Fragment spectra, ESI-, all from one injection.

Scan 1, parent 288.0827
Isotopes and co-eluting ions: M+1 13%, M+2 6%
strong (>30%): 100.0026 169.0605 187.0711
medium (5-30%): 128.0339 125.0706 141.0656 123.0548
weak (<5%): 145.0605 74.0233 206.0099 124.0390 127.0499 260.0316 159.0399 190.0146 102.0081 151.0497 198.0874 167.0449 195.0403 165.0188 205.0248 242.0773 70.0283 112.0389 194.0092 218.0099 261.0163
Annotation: Tentative formulas, best first: C10H14N3O7- (97% of fragment height). If right, neutral C10H15N3O7, [M-H]-. If C10H14N3O7-: assigned ions: 187.0711 C7H11N2O4-, 169.0605 C7H9N2O3-, 145.0605 C5H9N2O3-, 141.0656 C6H9N2O2-, 128.0339 C5H6NO3-, 125.0706 C6H9N2O-, 100.0026 C3H2NO3-, 74.0233 C2H4NO2-. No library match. RT 10.1 min. Collision energy 35.

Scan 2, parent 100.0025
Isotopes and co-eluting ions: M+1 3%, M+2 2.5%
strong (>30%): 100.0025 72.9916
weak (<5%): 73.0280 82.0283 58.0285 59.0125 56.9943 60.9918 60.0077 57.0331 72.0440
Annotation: Mass differences fit HCN to 72.9916. By mass alone: 72.9916 C2HO3-. Tentative formulas, best first: C3H2NO3- (51% of fragment height). If right, neutral C3H3NO3, [M-H]-. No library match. RT 10.2 min. Collision energy 35.

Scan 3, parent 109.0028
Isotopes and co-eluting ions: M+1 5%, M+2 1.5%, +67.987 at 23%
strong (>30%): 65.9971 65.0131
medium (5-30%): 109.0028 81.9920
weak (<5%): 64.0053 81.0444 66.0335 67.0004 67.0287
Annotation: Mass differences fit HNCO to 65.9971, CO2 to 65.0131. No confident formula. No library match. RT 10.2 min. Collision energy 35.

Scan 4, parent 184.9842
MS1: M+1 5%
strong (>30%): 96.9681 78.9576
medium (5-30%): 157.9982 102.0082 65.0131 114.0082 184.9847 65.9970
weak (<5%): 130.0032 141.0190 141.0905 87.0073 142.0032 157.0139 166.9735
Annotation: Tentatively 3-phosphoglyceric acid, O=C(O)C(O)COP(=O)(O)O (C3H7O7P, [M-H]-). Confidence 0.56. RT 10.2 min. Collision energy 35.
Structure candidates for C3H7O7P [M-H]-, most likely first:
  3-phosphoglyceric acid, O=C(O)C(O)COP(=O)(O)O: 0.56
  2-phosphoglyceric acid, O=C(O)C(CO)OP(=O)(O)O: 0.22
  phosphono 2,3-dihydroxypropanoate, O=C(OP(=O)(O)O)C(O)CO: 0.03
  something else: 0.19
Peaks:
  78.9576: O3P-
  96.9681: H2O4P- (loss of C3H4O3)
  184.9847: C3H6O7P- precursor

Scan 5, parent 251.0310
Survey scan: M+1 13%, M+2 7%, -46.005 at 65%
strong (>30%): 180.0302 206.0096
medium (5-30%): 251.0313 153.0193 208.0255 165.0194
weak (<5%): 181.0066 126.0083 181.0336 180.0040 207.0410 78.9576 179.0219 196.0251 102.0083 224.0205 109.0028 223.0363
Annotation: Mass differences fit CH3NO to 206.0096. Tentative formulas, best first: C10H7N2O6- (83% of fragment height). If C10H7N2O6-: assigned ions: 208.0255 C9H6NO5-, 180.0302 C8H6NO4-, 165.0194 C8H5O4-, 153.0193 C7H5O4-. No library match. RT 10.3 min. Collision energy 35.

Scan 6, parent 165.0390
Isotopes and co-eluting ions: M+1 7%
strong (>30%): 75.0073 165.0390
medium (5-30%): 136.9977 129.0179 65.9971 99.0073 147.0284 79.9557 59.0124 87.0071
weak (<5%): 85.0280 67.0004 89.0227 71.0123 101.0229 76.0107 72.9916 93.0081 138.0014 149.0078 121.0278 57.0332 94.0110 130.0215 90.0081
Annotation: Tentatively Xylonic acid, O=C(O)C(O)C(O)C(O)CO or a related isomer (C5H10O6, [M-H]-). Confidence 0.51. RT 10.3 min. Collision energy 35.
Structure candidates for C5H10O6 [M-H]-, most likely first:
  Xylonic acid, O=C(O)C(O)C(O)C(O)CO: 0.44
  something else: 0.56
Peaks:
  59.0124: C2H3O2-
  75.0073: C2H3O3- (loss of C3H6O3)
  85.0280: C4H5O2- (loss of CH4O4)
  87.0071: C3H3O3- (loss of C2H6O3)
  99.0073: C4H3O3- (loss of CH6O3)
  129.0179: C5H5O4- (loss of 2 H2O)
  147.0284: C5H7O5- (loss of H2O)
  165.0390: C5H9O6- precursor

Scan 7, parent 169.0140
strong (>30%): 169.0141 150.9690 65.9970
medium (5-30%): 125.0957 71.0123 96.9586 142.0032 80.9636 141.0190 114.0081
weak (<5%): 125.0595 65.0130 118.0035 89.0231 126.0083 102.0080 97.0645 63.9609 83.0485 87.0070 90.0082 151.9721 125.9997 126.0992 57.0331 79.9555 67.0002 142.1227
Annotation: Ion formula probably C7H5O5-. The spectrum may be mixed. RT 10.3 min. Collision energy 35.

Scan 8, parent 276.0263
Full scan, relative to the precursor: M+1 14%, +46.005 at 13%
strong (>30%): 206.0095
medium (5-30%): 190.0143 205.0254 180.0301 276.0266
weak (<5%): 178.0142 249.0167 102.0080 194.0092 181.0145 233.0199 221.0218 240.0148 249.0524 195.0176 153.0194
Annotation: Tentative formulas, best first: C9H11NO7P- (92% of fragment height). If right, neutral C9H12NO7P, [M-H]-. If C9H11NO7P-: fragment formulas: 249.0167 C8H10O7P-, 205.0254 C7H10O5P-, 180.0301 C8H6NO4-. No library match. RT 10.4 min. Collision energy 35.

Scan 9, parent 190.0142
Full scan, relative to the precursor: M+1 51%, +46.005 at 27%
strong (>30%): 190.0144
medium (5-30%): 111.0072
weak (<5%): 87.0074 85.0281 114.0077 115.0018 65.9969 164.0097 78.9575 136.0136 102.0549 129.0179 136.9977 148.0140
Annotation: No confident formula. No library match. RT 10.5 min. Collision energy 35.

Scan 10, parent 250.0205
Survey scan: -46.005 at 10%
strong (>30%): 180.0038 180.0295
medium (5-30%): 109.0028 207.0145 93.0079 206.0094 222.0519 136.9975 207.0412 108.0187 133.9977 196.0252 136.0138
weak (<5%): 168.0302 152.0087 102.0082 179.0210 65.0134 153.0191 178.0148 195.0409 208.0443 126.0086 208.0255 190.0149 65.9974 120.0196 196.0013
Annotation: Mass differences fit HNCO to 207.0145, C2H8NO4P to 109.0028. By mass alone: 108.0187 C4H2N3O-. No confident formula. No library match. RT 10.6 min. Collision energy 35.

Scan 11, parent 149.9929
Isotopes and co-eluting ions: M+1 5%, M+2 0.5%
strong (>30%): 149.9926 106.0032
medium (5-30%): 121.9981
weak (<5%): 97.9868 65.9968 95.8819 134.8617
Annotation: Mass differences fit CO to 121.9981, CO2 to 106.0032. No confident formula. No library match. RT 10.6 min. Collision energy 35.

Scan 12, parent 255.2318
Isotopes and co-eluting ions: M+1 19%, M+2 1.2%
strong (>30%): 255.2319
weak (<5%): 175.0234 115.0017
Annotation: C16H31O2-; most likely C16H32O2 as [M-H]-. No structure assigned. RT 10.6 min. Collision energy 35.

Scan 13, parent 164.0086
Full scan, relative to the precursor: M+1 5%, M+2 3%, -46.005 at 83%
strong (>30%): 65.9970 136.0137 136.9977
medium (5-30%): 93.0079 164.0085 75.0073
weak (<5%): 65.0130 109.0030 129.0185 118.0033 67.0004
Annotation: Reads as magnesium adduct ion (MgC5H4N2O3-). Confidence 0.56. RT 10.7 min. Collision energy 35.

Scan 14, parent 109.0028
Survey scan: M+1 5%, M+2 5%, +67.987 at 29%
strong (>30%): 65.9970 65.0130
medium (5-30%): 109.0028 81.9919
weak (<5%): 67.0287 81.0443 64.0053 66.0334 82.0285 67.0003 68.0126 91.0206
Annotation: Mass differences fit HCN to 81.9919, HNCO to 65.9970, CO2 to 65.0130. No confident formula. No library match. RT 10.7 min. Collision energy 35.

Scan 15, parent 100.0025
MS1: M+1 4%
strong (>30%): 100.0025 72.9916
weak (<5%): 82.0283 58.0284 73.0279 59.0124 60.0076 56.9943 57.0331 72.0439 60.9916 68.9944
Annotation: Mass differences fit HCN to 72.9916. By mass alone: 72.9916 C2HO3-. Tentative formulas, best first: C3H2NO3- (47% of fragment height). If right, neutral C3H3NO3, [M-H]-. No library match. RT 10.7 min. Collision energy 35.

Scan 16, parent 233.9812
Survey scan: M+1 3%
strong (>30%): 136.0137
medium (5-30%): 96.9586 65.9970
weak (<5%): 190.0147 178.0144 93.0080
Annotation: Tentative formulas, best first: C5H4N3O6S- (87% of fragment height). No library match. RT 10.8 min. Collision energy 35.

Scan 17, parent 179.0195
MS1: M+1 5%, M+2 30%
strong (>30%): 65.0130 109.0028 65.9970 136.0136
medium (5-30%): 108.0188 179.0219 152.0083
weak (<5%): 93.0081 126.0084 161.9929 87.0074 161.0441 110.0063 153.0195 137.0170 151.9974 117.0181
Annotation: Mass differences fit HNCO to 136.0136. By mass alone: 108.0188 C4H2N3O-. No confident formula. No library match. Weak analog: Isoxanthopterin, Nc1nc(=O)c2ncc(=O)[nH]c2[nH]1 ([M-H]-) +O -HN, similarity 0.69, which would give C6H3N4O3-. RT 10.8 min. Collision energy 35.

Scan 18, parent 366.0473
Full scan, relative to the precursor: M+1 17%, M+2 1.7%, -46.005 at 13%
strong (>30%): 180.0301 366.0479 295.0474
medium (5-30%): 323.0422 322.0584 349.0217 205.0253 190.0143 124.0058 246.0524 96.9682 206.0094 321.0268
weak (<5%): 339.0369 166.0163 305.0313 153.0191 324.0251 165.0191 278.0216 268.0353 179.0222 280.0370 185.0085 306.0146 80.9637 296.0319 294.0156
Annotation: Mass differences fit NH3 to 349.0217, HNCO to 323.0422, CO2 to 322.0584, C6H8O6 to 190.0143. Tentative formulas, best first: C15H13ClN3O6- (100% of fragment height). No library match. RT 10.8 min. Collision energy 35.

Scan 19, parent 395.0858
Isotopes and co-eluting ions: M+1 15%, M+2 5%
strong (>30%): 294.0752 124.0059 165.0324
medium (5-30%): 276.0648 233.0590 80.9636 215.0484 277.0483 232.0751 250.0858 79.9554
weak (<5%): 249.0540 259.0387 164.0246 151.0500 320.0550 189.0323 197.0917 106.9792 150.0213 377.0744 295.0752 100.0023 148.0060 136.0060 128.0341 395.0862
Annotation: Tentative formulas, best first: C13H20N2O10P- (90% of fragment height); C12H19N4O9S- (96% of fragment height); C14H20ClN2O9- (96% of fragment height). If right, neutral C13H21N2O10P, [M-H]-. If C13H20N2O10P-: main product ions: 294.0752 C10H17NO7P-, 276.0648 C10H15NO6P-, 250.0858 C9H17NO5P-, 232.0751 C9H15NO4P-. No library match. RT 10.8 min. Collision energy 35.
